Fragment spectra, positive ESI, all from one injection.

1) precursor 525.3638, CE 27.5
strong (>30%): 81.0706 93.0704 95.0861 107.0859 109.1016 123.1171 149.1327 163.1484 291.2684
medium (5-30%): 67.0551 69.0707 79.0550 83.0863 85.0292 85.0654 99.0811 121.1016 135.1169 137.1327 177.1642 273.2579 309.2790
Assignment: Small ions: 163.1484 C12H19+, 149.1327 C11H17+, 137.1327 C10H17+, 135.1169 C10H15+, 123.1171 C9H15+, 121.1016 C9H13+, 109.1016 C8H13+, 107.0859 C8H11+, 99.0811 C6H11O+, 95.0861 C7H11+, 93.0704 C7H9+, 85.0654 C5H9O+, 85.0292 C4H5O2+, 83.0863 C6H11+, 81.0706 C6H9+, 79.0550 C6H7+.

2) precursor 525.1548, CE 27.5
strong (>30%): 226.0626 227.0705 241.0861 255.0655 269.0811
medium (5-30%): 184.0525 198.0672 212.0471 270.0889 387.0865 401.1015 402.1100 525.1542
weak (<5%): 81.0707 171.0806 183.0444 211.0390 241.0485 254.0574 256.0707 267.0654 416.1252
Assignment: Ion C31H25O8+, likely [M+H]+ of C31H24O8; structure open. Confidence 0.87.
Peak formulas, by exact mass: 183.0444: C12H7O2+; 211.0390: C13H7O3+; 212.0471: C13H8O3+•; 226.0626: C14H10O3+•; 227.0705: C14H11O3+; 241.0861: C15H13O3+; 255.0655: C15H11O4+; 269.0811: C16H13O4+; 387.0865: C23H15O6+; 401.1015: C24H17O6+; 402.1100: C24H18O6+•; 525.1542: precursor
Chance of each structure for C31H24O8 [M+H]+: emodin-physcion bianthrone, COc1cc(O)c2c(c1)C(C1c3cc(C)cc(O)c3C(=O)c3c(O)cc(O)cc31)c1cc(C)cc(O)c1C2=O, p=0.44; COc1cc(O)c2c(c1)C(C1c3cc(C)cc(O)c3C(=O)c3c(O)cc(OC)cc31)c1cccc(O)c1C2=O (in silico), p=0.03; none of these, p=0.53

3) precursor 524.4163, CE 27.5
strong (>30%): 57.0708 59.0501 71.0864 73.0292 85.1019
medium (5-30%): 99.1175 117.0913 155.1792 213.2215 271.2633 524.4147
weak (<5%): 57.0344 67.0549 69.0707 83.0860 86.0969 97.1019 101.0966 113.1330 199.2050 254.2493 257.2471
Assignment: Ion C27H58NO8+, likely [M+NH4]+ of C27H54O8; structure open. Confidence 0.84.
Peak formulas, by exact mass: 57.0708: C4H9+; 59.0501: C3H7O+; 71.0864: C5H11+; 73.0292: C3H5O2+; 85.1019: C6H13+; 99.1175: C7H15+; 113.1330: C8H17+; 117.0913: C6H13O2+; 155.1792: C11H23+; 213.2215: C14H29O+; 271.2633: C17H35O2+; 524.4147: precursor

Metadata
Organism listed for the study: Erythrina variegata
Mass spectrometer: Q Exactive
Title: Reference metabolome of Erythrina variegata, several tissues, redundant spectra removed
